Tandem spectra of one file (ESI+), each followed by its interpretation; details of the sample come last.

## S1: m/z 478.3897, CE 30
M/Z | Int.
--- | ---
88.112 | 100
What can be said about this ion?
Composition C29H52NO4+; not identified further. A better scan would help confirm this. (p = 0.90). RT = 12.5 min.
Peak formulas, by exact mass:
m/z 88.112 C5H14N+

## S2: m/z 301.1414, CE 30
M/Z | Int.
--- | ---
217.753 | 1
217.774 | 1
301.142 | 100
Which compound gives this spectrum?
Ion formula probably C16H22NaO4+. A better scan would help confirm this. RT = 12.6 min

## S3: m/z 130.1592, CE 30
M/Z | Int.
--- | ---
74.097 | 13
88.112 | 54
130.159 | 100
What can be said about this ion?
Composition C8H20N+; not identified further. Class: Organonitrogen compounds. (p = 1.00). RT = 12.5 min.
Peak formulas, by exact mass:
m/z 74.097 C4H12N+ (loss of C4H8)
m/z 88.112 C5H14N+ (loss of C3H6)
m/z 130.159 C8H20N+ (precursor)

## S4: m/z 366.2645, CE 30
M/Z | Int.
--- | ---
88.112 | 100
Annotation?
Composition C21H36NO4+; not identified further. A better scan would help confirm this. (p = 0.97). RT = 12.4 min.
Peak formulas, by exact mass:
m/z 88.112 C5H14N+

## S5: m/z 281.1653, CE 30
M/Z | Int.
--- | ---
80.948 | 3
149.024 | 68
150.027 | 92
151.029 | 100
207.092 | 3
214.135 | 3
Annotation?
Ion formula probably C16H23O4+. The selected precursor is its M+2 isotope peak. RT = 12.5 min

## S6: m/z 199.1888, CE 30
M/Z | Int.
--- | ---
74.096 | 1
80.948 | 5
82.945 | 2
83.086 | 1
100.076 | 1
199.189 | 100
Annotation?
Low-mass fragments fit 74.096 C4H12N+. RT = 12.6 min

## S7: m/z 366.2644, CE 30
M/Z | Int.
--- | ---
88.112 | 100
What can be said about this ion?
Composition C21H36NO4+; not identified further. A better scan would help confirm this. (p = 0.94). RT = 12.6 min.
Peak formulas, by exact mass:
m/z 88.112 C5H14N+

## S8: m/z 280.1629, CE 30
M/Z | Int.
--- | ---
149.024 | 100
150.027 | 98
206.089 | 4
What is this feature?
Tentatively Dibutyl phthalate, CCCCOC(=O)c1ccccc1C(=O)OCCCC or a related isomer (C16H22O4, [M+H]+). The selected precursor is its M+1 isotope peak. (p = 0.58). RT = 12.4 min

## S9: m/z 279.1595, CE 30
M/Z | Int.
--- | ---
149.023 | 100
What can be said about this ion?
Tentatively Dibutyl phthalate, CCCCOC(=O)c1ccccc1C(=O)OCCCC or a related isomer (C16H22O4, [M+H]+). (p = 0.61). RT = 12.6 min.
Peak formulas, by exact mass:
m/z 149.023 C8H5O3+
Chance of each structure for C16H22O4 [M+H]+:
Dibutyl phthalate, CCCCOC(=O)c1ccccc1C(=O)OCCCC (0.48)
Diisobutyl phthalate, CC(C)COC(=O)c1ccccc1C(=O)OCC(C)C (0.06)
Octyl hydrogen phthalate, CCCCCCCCOC(=O)c1ccccc1C(=O)O (0.05)
other (0.41)

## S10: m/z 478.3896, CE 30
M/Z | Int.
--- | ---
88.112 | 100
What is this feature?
Composition C29H52NO4+; not identified further. A better scan would help confirm this. (p = 0.90). RT = 12.6 min.
Peak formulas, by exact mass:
m/z 88.112 C5H14N+

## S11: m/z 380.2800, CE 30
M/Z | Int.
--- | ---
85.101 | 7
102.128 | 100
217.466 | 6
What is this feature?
Ion formula probably C22H38NO4+. (p = 0.82). RT = 12.5 min.
Peak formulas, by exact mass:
m/z 85.101 C6H13+
m/z 102.128 C6H16N+

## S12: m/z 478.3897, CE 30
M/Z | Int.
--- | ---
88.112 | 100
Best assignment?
Ion formula probably C29H52NO4+. A better scan would help confirm this. (p = 0.90). RT = 12.5 min.
Peak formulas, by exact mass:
m/z 88.112 C5H14N+

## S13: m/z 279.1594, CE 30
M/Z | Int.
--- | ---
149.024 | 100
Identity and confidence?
Tentatively Dibutyl phthalate, CCCCOC(=O)c1ccccc1C(=O)OCCCC or a related isomer (C16H22O4, [M+H]+). Class: Benzene and substituted derivatives. (p = 0.52). RT = 12.5 min.
Peak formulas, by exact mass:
m/z 149.024 C8H5O3+
Chance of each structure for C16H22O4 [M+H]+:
Dibutyl phthalate, CCCCOC(=O)c1ccccc1C(=O)OCCCC (0.47)
Diisobutyl phthalate, CC(C)COC(=O)c1ccccc1C(=O)OCC(C)C (0.06)
Octyl hydrogen phthalate, CCCCCCCCOC(=O)c1ccccc1C(=O)O (0.06)
other (0.41)

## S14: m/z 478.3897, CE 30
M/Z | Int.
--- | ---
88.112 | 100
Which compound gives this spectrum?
Composition C29H52NO4+; not identified further. (p = 0.92). RT = 12.6 min.
Peak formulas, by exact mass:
m/z 88.112 C5H14N+

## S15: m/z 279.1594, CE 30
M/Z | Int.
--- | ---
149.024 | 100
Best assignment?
Tentatively Dibutyl phthalate, CCCCOC(=O)c1ccccc1C(=O)OCCCC or a related isomer (C16H22O4, [M+H]+). Class: Benzene and substituted derivatives. (p = 0.61). RT = 12.6 min.
Peak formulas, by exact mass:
m/z 149.024 C8H5O3+
Chance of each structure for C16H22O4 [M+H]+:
Dibutyl phthalate, CCCCOC(=O)c1ccccc1C(=O)OCCCC (0.47)
Diisobutyl phthalate, CC(C)COC(=O)c1ccccc1C(=O)OCC(C)C (0.07)
Octyl hydrogen phthalate, CCCCCCCCOC(=O)c1ccccc1C(=O)O (0.06)
other (0.40)

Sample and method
Species: Arabidopsis thaliana
Acquired on: Thermo Q Exactive HF hybrid Orbitrap
Method: lipidomics, CSH C18, positive mode
Material: plant tissue
Dataset: Arabidopsis Nit1 knockout metabolomics
Accession: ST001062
